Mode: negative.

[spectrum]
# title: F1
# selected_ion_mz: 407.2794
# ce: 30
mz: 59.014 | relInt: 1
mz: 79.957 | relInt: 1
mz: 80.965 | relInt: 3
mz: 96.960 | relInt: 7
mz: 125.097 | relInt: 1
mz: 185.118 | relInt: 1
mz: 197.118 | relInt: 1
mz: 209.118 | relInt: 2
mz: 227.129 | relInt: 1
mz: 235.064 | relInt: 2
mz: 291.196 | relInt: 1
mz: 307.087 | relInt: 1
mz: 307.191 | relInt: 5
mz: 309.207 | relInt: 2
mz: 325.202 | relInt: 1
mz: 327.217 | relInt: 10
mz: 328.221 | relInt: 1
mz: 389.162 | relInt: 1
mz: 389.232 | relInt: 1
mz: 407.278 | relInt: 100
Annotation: Composition C24H39O5-; not identified further. A better scan would help confirm this. The spectrum may be mixed. tR 4.5 min.
Annotated peaks: m/z 407.278 precursor; m/z 327.217 C18H31O5- (loss of C6H8); m/z 325.202 C18H29O5- (loss of C6H10); m/z 309.207 C18H29O4- (loss of C6H10O); m/z 307.191 C18H27O4-; m/z 291.196 C18H27O3-; m/z 227.129 C12H19O4-; m/z 209.118 C12H17O3-; m/z 197.118 C11H17O3-; m/z 185.118 C10H17O3-; m/z 125.097 C8H13O-; m/z 59.014 C2H3O2-

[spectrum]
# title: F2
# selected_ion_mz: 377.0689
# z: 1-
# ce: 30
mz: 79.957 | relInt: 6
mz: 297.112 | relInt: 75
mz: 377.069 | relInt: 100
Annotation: Ion C18H17O7S-, likely [M-H]- of C18H18O7S; structure open. tR 4.4 min.
Annotated peaks: m/z 377.069 precursor; m/z 297.112 C18H17O4- (loss of SO3)

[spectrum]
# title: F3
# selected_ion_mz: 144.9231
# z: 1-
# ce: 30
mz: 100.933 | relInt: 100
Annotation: Likely inorganic or metal-containing ion. A better scan would help confirm this. tR 4.5 min.

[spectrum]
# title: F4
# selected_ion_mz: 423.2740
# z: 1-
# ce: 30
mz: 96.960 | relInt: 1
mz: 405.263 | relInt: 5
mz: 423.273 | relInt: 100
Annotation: Tentative composition C24H39O6-. Another ion of the same compound would help confirm this. tR 4.5 min.
Annotated peaks: m/z 423.273 precursor; m/z 405.263 C24H37O5- (loss of H2O)

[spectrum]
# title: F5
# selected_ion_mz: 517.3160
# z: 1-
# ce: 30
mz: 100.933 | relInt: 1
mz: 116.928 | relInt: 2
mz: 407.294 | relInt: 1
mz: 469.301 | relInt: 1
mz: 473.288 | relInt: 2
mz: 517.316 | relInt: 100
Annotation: Tentative composition C30H45O7-. tR 4.5 min.

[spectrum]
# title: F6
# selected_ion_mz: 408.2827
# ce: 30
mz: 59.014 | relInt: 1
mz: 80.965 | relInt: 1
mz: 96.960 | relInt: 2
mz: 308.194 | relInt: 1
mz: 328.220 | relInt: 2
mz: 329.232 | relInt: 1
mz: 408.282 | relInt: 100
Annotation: Composition C24H39O5-; not identified further. The selected precursor is its M+1 isotope peak. tR 4.4 min.

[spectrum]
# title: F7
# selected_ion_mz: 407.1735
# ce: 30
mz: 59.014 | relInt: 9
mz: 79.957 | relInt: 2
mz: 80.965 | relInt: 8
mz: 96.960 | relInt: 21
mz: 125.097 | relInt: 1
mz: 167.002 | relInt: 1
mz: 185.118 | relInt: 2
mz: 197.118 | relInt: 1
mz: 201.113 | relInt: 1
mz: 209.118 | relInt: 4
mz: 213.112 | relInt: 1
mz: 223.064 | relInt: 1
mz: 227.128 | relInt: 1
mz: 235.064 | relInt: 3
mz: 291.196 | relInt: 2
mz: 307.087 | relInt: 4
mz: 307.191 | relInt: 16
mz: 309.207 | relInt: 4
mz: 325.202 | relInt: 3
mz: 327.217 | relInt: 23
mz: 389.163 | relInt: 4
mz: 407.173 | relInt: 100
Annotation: Ion C18H31O8S-, likely [M-H]- of C18H32O8S; structure open. A better scan would help confirm this. tR 4.5 min.
Annotated peaks: m/z 407.173 precursor; m/z 389.163 C18H29O7S- (loss of H2O); m/z 327.217 C18H31O5- (loss of SO3); m/z 325.202 C18H29O5- (loss of H2O3S); m/z 309.207 C18H29O4- (loss of H2O4S); m/z 307.191 C18H27O4- (loss of H4O4S); m/z 235.064 C9H15O5S-; m/z 227.128 C12H19O4-; m/z 223.064 C8H15O5S-; m/z 213.112 C11H17O4-; m/z 209.118 C12H17O3-; m/z 201.113 C10H17O4-; m/z 197.118 C11H17O3-; m/z 185.118 C10H17O3-; m/z 125.097 C8H13O-; m/z 96.960 HO4S-; m/z 80.965 HO3S-; m/z 59.014 C2H3O2-

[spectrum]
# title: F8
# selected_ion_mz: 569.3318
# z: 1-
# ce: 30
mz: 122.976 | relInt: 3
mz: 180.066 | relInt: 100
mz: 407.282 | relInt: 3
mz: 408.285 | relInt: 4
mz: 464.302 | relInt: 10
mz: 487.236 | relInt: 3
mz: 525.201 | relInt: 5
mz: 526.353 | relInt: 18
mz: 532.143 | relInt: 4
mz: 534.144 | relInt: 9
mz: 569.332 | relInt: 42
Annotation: Tentative composition C30H49O10-. A better scan would help confirm this. Some main peaks are unassigned, so the spectrum may be mixed. tR 4.4 min.

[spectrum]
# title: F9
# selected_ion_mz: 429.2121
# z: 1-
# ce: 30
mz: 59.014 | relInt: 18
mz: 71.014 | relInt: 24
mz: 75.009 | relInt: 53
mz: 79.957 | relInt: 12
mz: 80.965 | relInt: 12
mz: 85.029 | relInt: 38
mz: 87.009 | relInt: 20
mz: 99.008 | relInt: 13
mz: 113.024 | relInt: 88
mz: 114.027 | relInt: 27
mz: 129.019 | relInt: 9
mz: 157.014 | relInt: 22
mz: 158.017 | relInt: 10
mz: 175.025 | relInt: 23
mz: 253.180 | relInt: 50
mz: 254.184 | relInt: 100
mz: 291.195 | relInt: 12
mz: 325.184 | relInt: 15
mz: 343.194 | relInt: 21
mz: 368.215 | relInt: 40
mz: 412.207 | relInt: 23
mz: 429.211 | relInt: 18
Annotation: Ion C21H33O9-, likely [M-H]- of C21H34O9; structure open. tR 4.4 min.
Annotated peaks: m/z 429.211 precursor; m/z 291.195 C18H27O3-; m/z 253.180 C15H25O3-; m/z 175.025 C6H7O6-; m/z 157.014 C6H5O5-; m/z 129.019 C5H5O4-; m/z 113.024 C5H5O3-; m/z 99.008 C4H3O3-; m/z 87.009 C3H3O3-; m/z 85.029 C4H5O2-; m/z 75.009 C2H3O3-; m/z 71.014 C3H3O2-; m/z 59.014 C2H3O2-

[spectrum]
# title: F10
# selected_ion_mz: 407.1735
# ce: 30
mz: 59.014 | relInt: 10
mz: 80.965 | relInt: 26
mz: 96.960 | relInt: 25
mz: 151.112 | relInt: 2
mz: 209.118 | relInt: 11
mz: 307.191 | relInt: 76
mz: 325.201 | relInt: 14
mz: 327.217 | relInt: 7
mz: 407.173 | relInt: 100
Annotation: Ion C18H31O8S-, likely [M-H]- of C18H32O8S; structure open. tR 4.4 min.
Annotated peaks: m/z 407.173 precursor; m/z 327.217 C18H31O5- (loss of SO3); m/z 325.201 C18H29O5- (loss of H2O3S); m/z 307.191 C18H27O4- (loss of H4O4S); m/z 209.118 C12H17O3-; m/z 96.960 HO4S-; m/z 80.965 HO3S-; m/z 59.014 C2H3O2-

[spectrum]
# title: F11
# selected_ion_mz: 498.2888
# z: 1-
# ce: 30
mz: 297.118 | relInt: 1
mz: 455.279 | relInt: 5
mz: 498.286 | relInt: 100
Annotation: Tentative composition C26H44NO6S-. A better scan would help confirm this. tR 4.5 min.

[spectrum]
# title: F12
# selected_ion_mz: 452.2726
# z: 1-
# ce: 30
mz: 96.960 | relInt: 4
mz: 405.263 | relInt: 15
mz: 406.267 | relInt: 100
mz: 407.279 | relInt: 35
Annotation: Composition C25H39O7-; not identified further. The selected precursor is its M+1 isotope peak. tR 4.5 min.

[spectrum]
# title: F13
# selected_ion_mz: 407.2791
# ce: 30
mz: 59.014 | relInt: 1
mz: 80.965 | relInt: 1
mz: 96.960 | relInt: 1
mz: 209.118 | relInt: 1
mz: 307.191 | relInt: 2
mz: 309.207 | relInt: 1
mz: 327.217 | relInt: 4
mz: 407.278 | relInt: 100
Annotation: Composition C24H39O5-; not identified further. A better scan would help confirm this. tR 4.4 min.
Annotated peaks: m/z 407.278 precursor; m/z 327.217 C18H31O5- (loss of C6H8); m/z 309.207 C18H29O4- (loss of C6H10O); m/z 307.191 C18H27O4-; m/z 209.118 C12H17O3-; m/z 59.014 C2H3O2-

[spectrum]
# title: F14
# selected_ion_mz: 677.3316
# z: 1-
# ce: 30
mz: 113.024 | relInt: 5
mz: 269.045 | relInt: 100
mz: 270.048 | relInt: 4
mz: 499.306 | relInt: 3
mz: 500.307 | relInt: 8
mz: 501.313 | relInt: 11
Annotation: Tentative composition C39H49O10-. A better scan would help confirm this. tR 4.5 min.
Annotated peaks: m/z 269.045 C15H9O5-; m/z 113.024 C5H5O3-

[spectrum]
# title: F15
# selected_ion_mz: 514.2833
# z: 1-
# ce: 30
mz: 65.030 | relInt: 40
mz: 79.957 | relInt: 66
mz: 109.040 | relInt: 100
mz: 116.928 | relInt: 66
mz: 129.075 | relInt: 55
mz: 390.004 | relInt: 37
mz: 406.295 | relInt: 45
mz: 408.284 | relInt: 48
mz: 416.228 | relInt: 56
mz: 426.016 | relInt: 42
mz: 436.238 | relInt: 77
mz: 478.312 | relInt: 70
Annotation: Tentative composition C26H44NO7S-. A better scan would help confirm this. Some main peaks are unassigned, so the spectrum may be mixed. tR 4.4 min.

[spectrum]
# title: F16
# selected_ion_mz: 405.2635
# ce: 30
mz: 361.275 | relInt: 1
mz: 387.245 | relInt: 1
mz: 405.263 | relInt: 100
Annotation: Tentative composition C24H37O5-. A better scan would help confirm this. tR 4.5 min.

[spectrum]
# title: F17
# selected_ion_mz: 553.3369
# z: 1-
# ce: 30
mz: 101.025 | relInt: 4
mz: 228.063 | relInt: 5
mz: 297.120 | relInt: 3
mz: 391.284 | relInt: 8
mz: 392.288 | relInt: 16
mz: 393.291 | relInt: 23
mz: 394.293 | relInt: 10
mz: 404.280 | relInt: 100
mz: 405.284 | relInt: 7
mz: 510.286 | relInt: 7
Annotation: Tentative composition C30H49O9-. Another ion of the same compound would help confirm this. tR 4.4 min.

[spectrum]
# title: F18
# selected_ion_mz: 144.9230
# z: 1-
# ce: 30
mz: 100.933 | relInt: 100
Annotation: Likely inorganic or metal-containing ion. A better scan would help confirm this. tR 4.5 min.

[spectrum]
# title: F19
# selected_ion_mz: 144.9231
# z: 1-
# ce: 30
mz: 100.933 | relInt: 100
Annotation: Likely inorganic or metal-containing ion. tR 4.4 min.

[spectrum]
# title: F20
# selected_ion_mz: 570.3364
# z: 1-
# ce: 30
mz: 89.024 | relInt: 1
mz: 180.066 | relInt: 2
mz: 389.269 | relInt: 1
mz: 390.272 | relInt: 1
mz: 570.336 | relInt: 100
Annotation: Tentative composition C30H49O10-. The selected precursor is its M+1 isotope peak. tR 4.5 min.

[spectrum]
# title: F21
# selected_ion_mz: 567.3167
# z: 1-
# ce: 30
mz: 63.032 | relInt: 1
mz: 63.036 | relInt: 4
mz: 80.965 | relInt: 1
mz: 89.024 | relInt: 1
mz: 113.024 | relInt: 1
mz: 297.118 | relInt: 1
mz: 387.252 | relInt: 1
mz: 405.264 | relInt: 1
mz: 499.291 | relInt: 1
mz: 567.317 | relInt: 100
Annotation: Tentative composition C30H47O10-. tR 4.3 min.

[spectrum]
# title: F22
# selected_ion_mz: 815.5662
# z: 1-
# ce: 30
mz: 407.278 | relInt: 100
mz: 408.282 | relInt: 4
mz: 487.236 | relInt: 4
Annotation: Tentative composition C48H79O10-. tR 4.4 min.
Annotated peaks: m/z 407.278 C24H39O5-

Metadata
Species: Mus musculus
Acquired on: Thermo Orbitrap Exploris 120
Sample: extract: 80% methanol-water; treatment: sodium fluoride (gavage); time: 8 weeks; material: ileal contents; strain: C57BL/6J; dose: 24 mg/kg
Study: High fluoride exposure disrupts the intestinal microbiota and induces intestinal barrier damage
